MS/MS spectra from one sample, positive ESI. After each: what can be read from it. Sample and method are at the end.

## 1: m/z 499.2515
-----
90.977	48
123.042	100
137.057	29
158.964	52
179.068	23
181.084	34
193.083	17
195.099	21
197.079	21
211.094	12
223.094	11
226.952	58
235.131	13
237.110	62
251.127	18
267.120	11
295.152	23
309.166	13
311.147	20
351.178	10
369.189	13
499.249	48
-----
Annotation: Tentative composition C23H40NaO10+. RT = 10.9 min.
Peak formulas, by exact mass: 499.249 = C23H40NaO10+ (precursor); 369.189 = C17H30NaO7+; 351.178 = C17H28NaO6+; 311.147 = C14H24NaO6+; 295.152 = C14H24NaO5+; 267.120 = C12H20NaO5+; 235.131 = C12H20NaO3+; 223.094 = C10H16NaO4+; 211.094 = C9H16NaO4+; 197.079 = C8H14NaO4+

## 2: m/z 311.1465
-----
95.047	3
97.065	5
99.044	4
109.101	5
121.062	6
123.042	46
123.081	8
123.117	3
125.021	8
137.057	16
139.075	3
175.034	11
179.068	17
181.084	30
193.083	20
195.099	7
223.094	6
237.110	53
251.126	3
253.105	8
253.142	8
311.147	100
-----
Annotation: C14H24NaO6+; most likely C14H24O6 as [M+Na]+. No structure assigned. RT = 10.9 min.
Peak formulas, by exact mass: 311.147 = C14H24NaO6+ (precursor); 253.142 = C12H22NaO4+ loss of C2H2O2; 253.105 = C11H18NaO5+ loss of C3H6O; 251.126 = C12H20NaO4+ loss of C2H4O2; 223.094 = C10H16NaO4+ loss of C4H8O2; 139.075 = C8H11O2+; 125.021 = C4H6NaO3+; 123.117 = C9H15+; 109.101 = C8H13+; 99.044 = C5H7O2+; 97.065 = C6H9O+; 95.047 = C4H8NaO+

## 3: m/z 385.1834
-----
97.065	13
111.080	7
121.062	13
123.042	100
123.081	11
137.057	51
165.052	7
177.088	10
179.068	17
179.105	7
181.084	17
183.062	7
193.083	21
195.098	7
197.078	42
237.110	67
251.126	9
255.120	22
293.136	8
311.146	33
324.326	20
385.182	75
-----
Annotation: Tentative composition C17H30NaO8+. RT = 10.9 min.
Peak formulas, by exact mass: 385.182 = C17H30NaO8+ (precursor); 311.146 = C14H24NaO6+ loss of C3H6O2; 293.136 = C14H22NaO5+ loss of C3H8O3; 255.120 = C11H20NaO5+; 251.126 = C12H20NaO4+; 197.078 = C8H14NaO4+; 183.062 = C7H12NaO4+; 179.105 = C9H16NaO2+; 165.052 = C7H10NaO3+; 111.080 = C7H11O+; 97.065 = C6H9O+

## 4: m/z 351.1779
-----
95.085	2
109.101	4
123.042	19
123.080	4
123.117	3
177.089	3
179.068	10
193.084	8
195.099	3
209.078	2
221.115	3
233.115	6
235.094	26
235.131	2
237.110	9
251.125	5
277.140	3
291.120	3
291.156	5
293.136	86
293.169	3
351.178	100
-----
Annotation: C17H28NaO6+; most likely C17H28O6 as [M+Na]+. No structure assigned. RT = 10.8 min.
Peak formulas, by exact mass: 351.178 = C17H28NaO6+ (precursor); 293.136 = C14H22NaO5+ loss of C3H6O; 291.156 = C15H24NaO4+ loss of C2H4O2; 251.125 = C12H20NaO4+; 235.094 = C11H16NaO4+; 233.115 = C12H18NaO3+; 109.101 = C8H13+

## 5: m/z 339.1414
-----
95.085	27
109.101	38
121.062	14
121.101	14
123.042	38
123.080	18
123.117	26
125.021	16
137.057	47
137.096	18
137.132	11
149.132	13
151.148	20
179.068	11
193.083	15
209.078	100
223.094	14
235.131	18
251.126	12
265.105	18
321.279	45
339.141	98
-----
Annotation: C15H24NaO7+; most likely C15H24O7 as [M+Na]+. No structure assigned. RT = 10.9 min.
Peak formulas, by exact mass: 339.141 = C15H24NaO7+ (precursor); 265.105 = C12H18NaO5+ loss of C3H6O2; 251.126 = C12H20NaO4+ loss of C3H4O3; 235.131 = C12H20NaO3+; 223.094 = C10H16NaO4+; 209.078 = C9H14NaO4+; 151.148 = C11H19+; 149.132 = C11H17+; 137.132 = C10H17+; 137.096 = C9H13O+; 125.021 = C4H6NaO3+; 123.117 = C9H15+; 121.101 = C9H13+; 109.101 = C8H13+; 95.085 = C7H11+

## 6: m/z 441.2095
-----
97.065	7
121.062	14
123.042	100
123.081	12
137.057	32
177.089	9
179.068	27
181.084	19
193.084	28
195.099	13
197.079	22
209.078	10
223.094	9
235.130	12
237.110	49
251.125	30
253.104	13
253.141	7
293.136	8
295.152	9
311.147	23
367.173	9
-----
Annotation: C20H34NaO9+; most likely C20H34O9 as [M+Na]+. No structure assigned. RT = 10.9 min.
Peak formulas, by exact mass: 367.173 = C17H28NaO7+ loss of C3H6O2; 311.147 = C14H24NaO6+; 295.152 = C14H24NaO5+; 293.136 = C14H22NaO5+; 253.141 = C12H22NaO4+; 253.104 = C11H18NaO5+; 251.125 = C12H20NaO4+; 235.130 = C12H20NaO3+; 223.094 = C10H16NaO4+; 209.078 = C9H14NaO4+; 197.079 = C8H14NaO4+; 97.065 = C6H9O+

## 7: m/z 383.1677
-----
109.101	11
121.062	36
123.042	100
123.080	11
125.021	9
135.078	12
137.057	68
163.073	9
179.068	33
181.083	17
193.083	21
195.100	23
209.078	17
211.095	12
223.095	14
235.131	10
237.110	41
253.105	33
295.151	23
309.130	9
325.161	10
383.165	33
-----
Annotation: C17H28NaO8+; most likely C17H28O8 as [M+Na]+. No structure assigned. RT = 10.9 min.
Peak formulas, by exact mass: 383.165 = C17H28NaO8+ (precursor); 325.161 = C15H26NaO6+ loss of C2H2O2; 253.105 = C11H18NaO5+; 235.131 = C12H20NaO3+; 223.095 = C10H16NaO4+; 211.095 = C9H16NaO4+; 209.078 = C9H14NaO4+; 163.073 = C8H12NaO2+; 135.078 = C7H12NaO+; 125.021 = C4H6NaO3+; 109.101 = C8H13+

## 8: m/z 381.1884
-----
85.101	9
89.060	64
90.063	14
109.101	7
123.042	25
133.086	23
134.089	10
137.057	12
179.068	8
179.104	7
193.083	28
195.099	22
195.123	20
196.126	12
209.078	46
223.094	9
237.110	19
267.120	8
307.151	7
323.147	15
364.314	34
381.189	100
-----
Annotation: C18H30NaO7+; most likely C18H30O7 as [M+Na]+. No structure assigned. RT = 10.9 min.
Peak formulas, by exact mass: 381.189 = C18H30NaO7+ (precursor); 323.147 = C15H24NaO6+ loss of C3H6O; 307.151 = C15H24NaO5+ loss of C3H6O2; 267.120 = C12H20NaO5+; 223.094 = C10H16NaO4+; 209.078 = C9H14NaO4+; 195.123 = C8H19O5+; 179.104 = C9H16NaO2+; 133.086 = C6H13O3+; 109.101 = C8H13+; 89.060 = C4H9O2+; 85.101 = C6H13+

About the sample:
Mass spectrometer: Q Exactive
Run type: blank
Study: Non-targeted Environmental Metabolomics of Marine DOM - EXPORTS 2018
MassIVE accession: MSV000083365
